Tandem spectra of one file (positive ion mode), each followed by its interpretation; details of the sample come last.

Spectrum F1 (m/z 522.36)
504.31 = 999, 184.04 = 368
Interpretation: The ion is C26H53NO7P+. A better scan would help confirm this. tR 2698 s. CE 35.

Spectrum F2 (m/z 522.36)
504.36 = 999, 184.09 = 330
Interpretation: The ion is C26H53NO7P+. A better scan would help confirm this. tR 2700 s. CE 35.

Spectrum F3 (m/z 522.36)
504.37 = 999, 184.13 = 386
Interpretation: The ion is C26H53NO7P+. A better scan would help confirm this. tR 2710 s. CE 35.

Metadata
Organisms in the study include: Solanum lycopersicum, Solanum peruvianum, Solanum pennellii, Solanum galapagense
MS platform: LTQ-FT (Thermo Fisher Scientific)
This injection: cultivar: LA1589; organism: Solanum pimpinellifolium; tissue: fruit
Title: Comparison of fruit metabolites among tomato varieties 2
